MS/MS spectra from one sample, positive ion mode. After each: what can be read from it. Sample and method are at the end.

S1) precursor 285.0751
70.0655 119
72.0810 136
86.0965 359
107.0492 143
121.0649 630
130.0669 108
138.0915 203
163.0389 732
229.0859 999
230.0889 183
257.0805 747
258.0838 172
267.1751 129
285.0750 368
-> Candidate ion formulas, none certain: C11H14ClN4O3+ 0.09. Mass differences fit CO to 257.0805. By mass alone: 86.0965 C5H12N+, 72.0810 C4H10N+, 70.0655 C4H8N+. Possible markers: 86.0965 (leucine or isoleucine immonium). RT = 2.9 min

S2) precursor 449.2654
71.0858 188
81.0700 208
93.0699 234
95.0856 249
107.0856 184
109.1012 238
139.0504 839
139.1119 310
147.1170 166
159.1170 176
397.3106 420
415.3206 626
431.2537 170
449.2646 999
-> Mass differences fit H2O to 431.2537. By mass alone: 159.1170 C12H15+, 147.1170 C11H15+, 109.1012 C8H13+, 107.0856 C8H11+, 95.0856 C7H11+, 93.0699 C7H9+, 81.0700 C6H9+, 71.0858 C5H11+. RT = 4.2 min

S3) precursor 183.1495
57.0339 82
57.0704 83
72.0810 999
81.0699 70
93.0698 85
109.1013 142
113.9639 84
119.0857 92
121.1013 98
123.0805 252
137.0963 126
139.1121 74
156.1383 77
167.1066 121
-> Ion C10H19N2O+, likely [M+H]+ of C10H18N2O; structure open. Confidence 0.84. RT = 3.0 min.
Peak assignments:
- 57.0339 = C3H5O+ loss of C7H14N2
- 57.0704 = C4H9+ loss of C6H10N2O
- 72.0810 = C4H10N+ loss of C6H9NO
- 81.0699 = C6H9+ loss of C4H10N2O
- 93.0698 = C7H9+ loss of C3H10N2O
- 109.1013 = C8H13+ loss of C2H6N2O
- 119.0857 = C9H11+ loss of CH8N2O
- 121.1013 = C9H13+ loss of CH6N2O
- 123.0805 = C8H11O+ loss of C2H8N2
- 137.0963 = C9H13O+ loss of CH6N2
- 139.1121 = C9H15O+ loss of CH4N2
- 156.1383 = C9H18NO+ loss of HCN

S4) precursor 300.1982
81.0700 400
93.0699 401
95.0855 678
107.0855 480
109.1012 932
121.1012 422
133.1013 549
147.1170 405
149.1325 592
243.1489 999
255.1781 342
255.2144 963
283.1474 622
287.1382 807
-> Mass differences fit CH3NO to 255.1781. By mass alone: 149.1325 C11H17+, 121.1012 C9H13+, 109.1012 C8H13+, 107.0855 C8H11+, 95.0855 C7H11+, 93.0699 C7H9+, 81.0700 C6H9+. RT = 4.0 min

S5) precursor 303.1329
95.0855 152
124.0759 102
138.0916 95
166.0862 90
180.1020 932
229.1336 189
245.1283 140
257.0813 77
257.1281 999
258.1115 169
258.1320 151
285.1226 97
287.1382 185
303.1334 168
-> Ion C16H19N2O4+, likely [M+H]+ of C16H18N2O4; structure open. Confidence 0.78. RT = 2.9 min.
Peak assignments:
- 95.0855 = C7H11+
- 124.0759 = C7H10NO+ loss of C9H9NO3
- 138.0916 = C8H12NO+ loss of C8H7NO3
- 166.0862 = C9H12NO2+ loss of C7H7NO2
- 180.1020 = C10H14NO2+ loss of C6H5NO2
- 229.1336 = C14H17N2O+ loss of C2H2O3
- 245.1283 = C14H17N2O2+ loss of C2H2O2
- 257.0813 = C15H13O4+ loss of CH6N2
- 257.1281 = C15H17N2O2+ loss of CH2O2
- 258.1115 = C15H16NO3+ loss of CH3NO
- 285.1226 = C16H17N2O3+ loss of H2O
- 303.1334 = precursor

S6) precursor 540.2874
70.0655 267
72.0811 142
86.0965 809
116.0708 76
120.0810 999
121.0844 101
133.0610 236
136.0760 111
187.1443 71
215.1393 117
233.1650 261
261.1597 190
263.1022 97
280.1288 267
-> By mass alone: 136.0760 C8H10NO+, 120.0810 C8H10N+, 116.0708 C5H10NO2+, 86.0965 C5H12N+, 72.0811 C4H10N+, 70.0655 C4H8N+. Possible markers: 120.0810 (phenylalanine immonium), 86.0965 (leucine or isoleucine immonium), 70.0655 (proline immonium). RT = 2.7 min

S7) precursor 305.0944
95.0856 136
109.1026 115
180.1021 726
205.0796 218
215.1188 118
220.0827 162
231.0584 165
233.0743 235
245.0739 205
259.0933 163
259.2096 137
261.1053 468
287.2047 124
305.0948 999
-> Candidate ion formulas, none certain: C15H17N2O3S+ 0.19. Mass differences fit CO2 to 261.1053, C2H4O2 to 245.0739. By mass alone: 95.0856 C7H11+. RT = 3.8 min

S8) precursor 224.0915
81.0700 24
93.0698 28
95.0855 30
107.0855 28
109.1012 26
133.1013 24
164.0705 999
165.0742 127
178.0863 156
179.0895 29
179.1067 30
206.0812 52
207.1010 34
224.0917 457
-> Ion formula probably C11H14NO4+. The call may need more than this one scan. Confidence 0.80. RT = 3.0 min.
Peak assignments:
- 164.0705 = C9H10NO2+ loss of C2H4O2
- 178.0863 = C10H12NO2+ loss of CH2O2
- 206.0812 = C11H12NO3+ loss of H2O
- 224.0917 = precursor

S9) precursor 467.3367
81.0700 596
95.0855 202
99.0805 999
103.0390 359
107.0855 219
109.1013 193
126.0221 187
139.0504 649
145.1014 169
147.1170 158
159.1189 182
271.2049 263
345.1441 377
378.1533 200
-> By mass alone: 147.1170 C11H15+, 145.1014 C11H13+, 109.1013 C8H13+, 107.0855 C8H11+, 103.0390 C4H7O3+, 95.0855 C7H11+, 81.0700 C6H9+. RT = 3.5 min

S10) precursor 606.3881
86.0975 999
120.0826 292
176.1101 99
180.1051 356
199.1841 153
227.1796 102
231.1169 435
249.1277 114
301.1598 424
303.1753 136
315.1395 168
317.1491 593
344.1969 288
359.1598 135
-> Ion C31H52N5O7+, likely [M+H]+ of C31H51N5O7; structure open. Confidence 0.88. RT = 3.5 min.
Peak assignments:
- 86.0975 = C5H12N+
- 227.1796 = C17H23+
- 231.1169 = C18H15+
- 249.1277 = C18H17O+
- 301.1598 = C22H21O+
- 303.1753 = C22H23O+
- 315.1395 = C22H19O2+
- 317.1491 = C17H21N2O4+
- 344.1969 = C19H26N3O3+
- 359.1598 = C19H23N2O5+

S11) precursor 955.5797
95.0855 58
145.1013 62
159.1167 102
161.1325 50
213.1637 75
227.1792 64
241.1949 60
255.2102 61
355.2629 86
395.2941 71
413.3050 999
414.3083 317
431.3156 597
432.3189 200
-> By mass alone: 161.1325 C12H17+, 159.1167 C12H15+, 145.1013 C11H13+, 95.0855 C7H11+. RT = 4.0 min

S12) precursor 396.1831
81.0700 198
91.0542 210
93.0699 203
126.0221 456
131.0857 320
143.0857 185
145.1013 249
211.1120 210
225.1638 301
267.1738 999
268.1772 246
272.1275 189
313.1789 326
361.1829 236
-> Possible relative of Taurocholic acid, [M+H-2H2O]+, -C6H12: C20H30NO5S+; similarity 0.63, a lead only. Candidate ion formulas, none certain: C20H30NO5S+ 0.46. By mass alone: 145.1013 C11H13+, 143.0857 C11H11+, 131.0857 C10H11+, 93.0699 C7H9+, 91.0542 C7H7+, 81.0700 C6H9+. Possible markers: 91.0542 (benzyl or tropylium). RT = 4.1 min

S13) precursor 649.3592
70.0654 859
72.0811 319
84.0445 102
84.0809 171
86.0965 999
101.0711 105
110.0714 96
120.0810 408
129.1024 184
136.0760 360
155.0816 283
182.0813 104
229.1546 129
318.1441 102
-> By mass alone: 120.0810 C8H10N+, 101.0711 C4H9N2O+, 86.0965 C5H12N+, 84.0809 C5H10N+, 84.0445 C4H6NO+, 72.0811 C4H10N+, 70.0654 C4H8N+. Possible markers: 120.0810 (phenylalanine immonium), 86.0965 (leucine or isoleucine immonium), 84.0809 (lysine or pipecolate immonium). RT = 2.7 min

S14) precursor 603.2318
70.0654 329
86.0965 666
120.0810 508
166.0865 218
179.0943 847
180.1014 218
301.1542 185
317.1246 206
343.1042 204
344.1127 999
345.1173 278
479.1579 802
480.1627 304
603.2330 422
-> By mass alone: 120.0810 C8H10N+, 86.0965 C5H12N+, 70.0654 C4H8N+. Possible markers: 120.0810 (phenylalanine immonium), 86.0965 (leucine or isoleucine immonium), 70.0654 (proline immonium). RT = 3.6 min

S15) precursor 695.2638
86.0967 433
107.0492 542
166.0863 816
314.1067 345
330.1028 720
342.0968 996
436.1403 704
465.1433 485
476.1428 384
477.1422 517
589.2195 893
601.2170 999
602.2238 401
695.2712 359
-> By mass alone: 86.0967 C5H12N+. Possible markers: 86.0967 (leucine or isoleucine immonium). RT = 4.2 min

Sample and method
Organism: Mus musculus
Mass spectrometer: Q-Exactive
Preparation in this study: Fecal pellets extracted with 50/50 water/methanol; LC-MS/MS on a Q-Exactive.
Sample metadata: dose: 8 weeks; material: feces; setting: On counter; genotype: LDLR knockout; medium: high-fat diet; latitude and longitude as deposited: 32.84 N, 117.26 W; time: collection 2; treatment: room air control; extract: 50/50 water/methanol; cage: 4
Data set: Mouse Fecal Metabolites
